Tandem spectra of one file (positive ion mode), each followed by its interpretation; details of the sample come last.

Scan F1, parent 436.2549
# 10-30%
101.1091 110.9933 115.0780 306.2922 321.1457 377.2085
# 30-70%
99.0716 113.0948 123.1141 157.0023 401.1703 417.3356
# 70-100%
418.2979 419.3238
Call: Tentative composition C20H38NO9+. A better scan would help confirm this. Some main peaks are unassigned, so the spectrum may be mixed. Retention time: 202 s.

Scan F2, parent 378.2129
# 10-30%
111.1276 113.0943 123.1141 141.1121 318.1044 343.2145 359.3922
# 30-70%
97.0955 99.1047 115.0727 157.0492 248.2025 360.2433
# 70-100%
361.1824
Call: Tentative composition C17H32NO8+. A better scan would help confirm this. Some main peaks are unassigned, so the spectrum may be mixed. Retention time: 205 s.

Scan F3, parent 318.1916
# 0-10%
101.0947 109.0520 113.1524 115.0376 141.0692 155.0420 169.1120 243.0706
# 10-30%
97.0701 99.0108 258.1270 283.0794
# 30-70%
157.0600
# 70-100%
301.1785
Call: The ion is C15H28NO6+. A better scan would help confirm this. Some main peaks are unassigned, so the spectrum may be mixed. Retention time: 206 s.

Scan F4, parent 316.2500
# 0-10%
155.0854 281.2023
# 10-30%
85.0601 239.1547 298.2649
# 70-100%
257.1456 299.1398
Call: Tentative composition C17H34NO4+. A better scan would help confirm this. Some main peaks are unassigned, so the spectrum may be mixed. Retention time: 210 s.

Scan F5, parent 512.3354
# 10-30%
494.3256 [C24H49NO7P+ loss of H2O]
# 30-70%
104.1071 [C5H14NO+] 512.3356 [C24H51NO8P+ (precursor)]
# 70-100%
184.0738 [C5H15NO4P+]
Call: A weak lead: LPC 16:0;O, C24H50NO8P, [M+H]+. Retention time: 219 s.

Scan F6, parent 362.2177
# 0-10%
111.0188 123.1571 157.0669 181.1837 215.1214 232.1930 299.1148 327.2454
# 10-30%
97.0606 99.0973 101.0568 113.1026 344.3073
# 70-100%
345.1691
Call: The ion is C17H32NO7+. A better scan would help confirm this. Some main peaks are unassigned, so the spectrum may be mixed. Retention time: 228 s.

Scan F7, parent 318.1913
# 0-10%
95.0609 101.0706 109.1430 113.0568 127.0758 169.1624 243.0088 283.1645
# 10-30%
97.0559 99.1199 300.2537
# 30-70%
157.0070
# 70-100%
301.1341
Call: The ion is C15H28NO6+. A better scan would help confirm this. Some main peaks are unassigned, so the spectrum may be mixed. Retention time: 229 s.

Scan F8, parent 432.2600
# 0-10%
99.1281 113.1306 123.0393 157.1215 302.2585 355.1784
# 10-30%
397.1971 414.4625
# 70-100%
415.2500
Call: Tentative composition C21H38NO8+. A better scan would help confirm this. Some main peaks are unassigned, so the spectrum may be mixed. Retention time: 232 s.

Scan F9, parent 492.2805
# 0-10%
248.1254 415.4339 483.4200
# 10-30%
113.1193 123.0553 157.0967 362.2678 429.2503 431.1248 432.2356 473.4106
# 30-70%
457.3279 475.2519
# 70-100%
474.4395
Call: The ion is C23H42NO10+. A better scan would help confirm this. Retention time: 233 s.

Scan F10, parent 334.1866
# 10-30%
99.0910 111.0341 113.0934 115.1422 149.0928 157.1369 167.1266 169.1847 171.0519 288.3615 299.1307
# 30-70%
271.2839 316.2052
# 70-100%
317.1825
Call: The ion is C15H28NO7+. A better scan would help confirm this. Some main peaks are unassigned, so the spectrum may be mixed. Retention time: 235 s.

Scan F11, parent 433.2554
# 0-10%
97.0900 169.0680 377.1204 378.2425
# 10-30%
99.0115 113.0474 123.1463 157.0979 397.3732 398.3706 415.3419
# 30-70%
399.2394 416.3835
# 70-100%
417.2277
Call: Tentative composition C20H37N2O8+. Another ion of the same compound would help confirm this. Some main peaks are unassigned, so the spectrum may be mixed. Retention time: 241 s.

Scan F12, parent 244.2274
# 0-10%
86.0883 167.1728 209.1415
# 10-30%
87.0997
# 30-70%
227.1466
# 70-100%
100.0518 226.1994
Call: Tentative composition C14H30NO2+. Some main peaks are unassigned, so the spectrum may be mixed. Retention time: 243 s.

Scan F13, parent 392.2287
# 30-70%
93.0700 [C7H9+] 95.0855 [C7H11+] 101.0597 [C5H9O2+] 107.0856 [C8H11+] 109.1012 [C8H13+] 119.0856 [C9H11+] 121.1011 [C9H13+] 123.0804 [C8H11O+] 133.1019 [C10H13+] 135.1176 [C10H15+] 189.1640 [C14H21+]
# 70-100%
97.0647 [C6H9O+] 99.0440 [C5H7O2+] 113.0598 [C6H9O2+]
Call: Tentative composition C18H34NO8+. Retention time: 245 s.

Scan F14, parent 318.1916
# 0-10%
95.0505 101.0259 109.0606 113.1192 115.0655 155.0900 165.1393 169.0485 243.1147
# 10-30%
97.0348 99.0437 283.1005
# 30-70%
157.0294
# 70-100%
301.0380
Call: The ion is C15H28NO6+. A better scan would help confirm this. Some main peaks are unassigned, so the spectrum may be mixed. Retention time: 251 s.

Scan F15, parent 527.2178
# 0-10%
101.0598 [C5H9O2+]
# 10-30%
179.0472 [C6H12O4P+] 189.0316 [C7H10O4P+] 197.0580 [C6H14O5P+] 241.0631 [C11H14O4P+]
# 30-70%
127.0158 [C2H8O4P+] 245.0944 [C11H18O4P+]
# 70-100%
227.0686 [C7H16O6P+] 401.2097 [C20H34O6P+]
Call: Ion C22H41O10P2+, likely [M+H]+ of C22H40O10P2; structure open. Retention time: 252 s.
Structure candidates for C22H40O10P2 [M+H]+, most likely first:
  0.14 COP(=O)(OC)OCC(CO)(CO)COP(=O)(OC)Oc1ccc(C(C)(C)C)cc1C(C)(C)C (in silico)
  0.86 other

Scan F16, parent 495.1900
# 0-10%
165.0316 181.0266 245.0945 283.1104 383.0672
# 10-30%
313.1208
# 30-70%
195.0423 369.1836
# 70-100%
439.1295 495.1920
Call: Tentative formulas, best first: C21H37O9P2+ (100% of fragment height). Retention time: 255 s.

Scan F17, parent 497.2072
# 0-10%
149.0366 [C5H10O3P+] 167.0473 [C5H12O4P+] 391.1080 440.1328
# 10-30%
97.0049 [CH6O3P+] 189.0316 [C7H10O4P+] 241.0630 [C11H14O4P+] 419.2206 447.1703 [C20H33O7P2+ loss of CH6O2]
# 30-70%
197.0579 [C6H14O5P+] 301.1570 [C15H26O4P+] 401.2097 [C20H34O6P+ loss of CH5O3P]
# 70-100%
245.0943 [C11H18O4P+]
Call: Tentative composition C21H39O9P2+. Retention time: 263 s.

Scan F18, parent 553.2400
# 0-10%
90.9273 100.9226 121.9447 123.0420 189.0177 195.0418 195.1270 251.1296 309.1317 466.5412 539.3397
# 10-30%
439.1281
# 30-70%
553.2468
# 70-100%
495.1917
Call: Tentative composition C29H38NaO9+. A better scan would help confirm this. Some main peaks are unassigned, so the spectrum may be mixed. Retention time: 264 s.

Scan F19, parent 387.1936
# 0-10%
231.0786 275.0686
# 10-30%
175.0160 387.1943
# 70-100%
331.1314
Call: Losses from the precursor: C4H8 to 331.1314. Tentative formulas, best first: C19H32O6P+ (100% of fragment height); C24H28NaO3+ (100% of fragment height). The first would be C19H31O6P as [M+H]+. Under C19H32O6P+: assigned ions: 331.1314 C15H24O6P+, 275.0686 C11H16O6P+, 231.0786 C10H16O4P+, 175.0160 C6H8O4P+. Retention time: 275 s.

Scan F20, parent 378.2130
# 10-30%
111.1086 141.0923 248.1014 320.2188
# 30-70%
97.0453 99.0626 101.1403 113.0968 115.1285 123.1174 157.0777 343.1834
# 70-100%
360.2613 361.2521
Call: By mass alone: 123.1174 C9H15+, 113.0968 C7H13O+. Retention time: 276 s.

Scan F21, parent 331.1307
# 0-10%
101.0598 [C5H9O2+] 227.0475 [C10H12O4P+]
# 10-30%
231.0786 [C10H16O4P+] 275.0685 [C11H16O6P+ loss of C4H8]
# 30-70%
175.0159 [C6H8O4P+]
# 70-100%
331.1314 [C15H24O6P+ (precursor)]
Call: Tentative composition C15H24O6P+. Retention time: 276 s.
Structure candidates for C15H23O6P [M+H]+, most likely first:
  0.15 CCCCOP(=O)(OCC1(CO)COC1)Oc1ccccc1 (in silico)
  0.85 other

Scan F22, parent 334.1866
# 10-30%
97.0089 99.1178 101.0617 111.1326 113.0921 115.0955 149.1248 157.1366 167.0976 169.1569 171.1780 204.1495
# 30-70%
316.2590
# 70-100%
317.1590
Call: The ion is C15H28NO7+. A better scan would help confirm this. Some main peaks are unassigned, so the spectrum may be mixed. Retention time: 279 s.

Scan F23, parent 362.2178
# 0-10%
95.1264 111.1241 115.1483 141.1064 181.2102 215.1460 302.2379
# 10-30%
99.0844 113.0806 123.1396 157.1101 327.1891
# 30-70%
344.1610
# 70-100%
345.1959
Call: The ion is C17H32NO7+. A better scan would help confirm this. Retention time: 288 s.

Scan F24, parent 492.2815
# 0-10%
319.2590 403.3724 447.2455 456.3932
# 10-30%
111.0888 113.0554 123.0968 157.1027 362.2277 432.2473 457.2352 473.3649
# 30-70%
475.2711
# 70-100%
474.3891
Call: Tentative composition C23H42NO10+. A better scan would help confirm this. Some main peaks are unassigned, so the spectrum may be mixed. Retention time: 289 s.

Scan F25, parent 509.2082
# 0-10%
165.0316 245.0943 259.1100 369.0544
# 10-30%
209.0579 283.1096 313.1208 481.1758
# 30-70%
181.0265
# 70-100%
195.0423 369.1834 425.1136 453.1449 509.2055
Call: Losses from the precursor: C2H4 to 481.1758, C4H8 to 453.1449. Tentative formulas, best first: C22H39O9P2+ (95% of fragment height). Retention time: 293 s.

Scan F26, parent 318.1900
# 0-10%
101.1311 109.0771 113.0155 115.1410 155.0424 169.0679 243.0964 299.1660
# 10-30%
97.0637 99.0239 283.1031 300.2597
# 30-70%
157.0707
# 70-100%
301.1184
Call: The ion is C15H28NO6+. A better scan would help confirm this. Some main peaks are unassigned, so the spectrum may be mixed. Retention time: 295 s.

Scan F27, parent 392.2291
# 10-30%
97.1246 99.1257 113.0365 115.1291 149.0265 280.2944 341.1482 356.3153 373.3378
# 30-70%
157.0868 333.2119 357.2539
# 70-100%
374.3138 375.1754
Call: Tentative composition C18H34NO8+. A better scan would help confirm this. Some main peaks are unassigned, so the spectrum may be mixed. Retention time: 296 s.

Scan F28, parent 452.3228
# 0-10%
111.0441 [C6H7O2+]
# 10-30%
107.0704 [C4H11O3+] 157.0863 [C8H13O3+] 173.0812 [C8H13O4+] 261.1338
# 30-70%
145.1227 [C8H17O2+ from *CCOCCOCCCC] 155.0707 [C8H11O3+] 217.1076 [C10H17O5+] 255.1599 317.1965
# 70-100%
163.1334 [C8H19O3+ from *OCCOCCOCCCC]
Call: [M+NH4]+ of C22H42O8, probably Bis[2-(2-butoxyethoxy)ethyl] hexandioate, CCCCOCCOCCOC(=O)CCCCC(=O)OCCOCCOCCCC. Retention time: 300 s.
Structure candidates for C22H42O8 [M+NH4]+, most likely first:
  0.72 Bis[2-(2-butoxyethoxy)ethyl] hexandioate, CCCCOCCOCCOC(=O)CCCCC(=O)OCCOCCOCCCC
  0.07 bis[2-[2-(2-methylpropoxy)ethoxy]ethyl] hexanedioate, CC(C)COCCOCCOC(=O)CCCCC(=O)OCCOCCOCC(C)C
  0.03 bis[2-(2-butoxyethoxy)ethyl] 3-methylpentanedioate, CCCCOCCOCCOC(=O)CC(C)CC(=O)OCCOCCOCCCC
  0.18 other

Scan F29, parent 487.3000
# 10-30%
319.1098 [C17H20O4P+] 431.2353 [C25H36O4P+ loss of C4H8]
# 70-100%
375.1724 [C21H28O4P+]
Call: [M+H]+ of C29H43O4P; best candidate, uncertain: CC(C)(C)c1cc2c(c(C(C)(C)C)c1)OP(=O)(O)Oc1c(cc(C(C)(C)C)cc1C(C)(C)C)C2. Class: Organic phosphoric acids and derivatives. Retention time: 311 s.
Structure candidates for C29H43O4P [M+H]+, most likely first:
  0.52 CC(C)(C)c1cc2c(c(C(C)(C)C)c1)OP(=O)(O)Oc1c(cc(C(C)(C)C)cc1C(C)(C)C)C2
  0.04 CC(C)(C)c1ccc2c(C(C)(C)C)c1Cc1c(C(C)(C)C)ccc(c1C(C)(C)C)OP(=O)(O)O2
  0.04 COP1(=O)Oc2c(cc(C(C)(C)C)cc2C(C)(C)C)-c2cc(C(C)(C)C)cc(C(C)(C)C)c2O1
  0.04 CC(C)(C)c1cc2c(c(C(C)(C)C)c1)Cc1c(cc(C(C)(C)C)cc1C(C)(C)C)OP(=O)(O)O2
  0.36 other

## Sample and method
Source: Homo sapiens
Mass spectrometer: LTQ Velos ETD
Material: blood plasma
Method: LC-MS/MS lipidomics, positive mode
Data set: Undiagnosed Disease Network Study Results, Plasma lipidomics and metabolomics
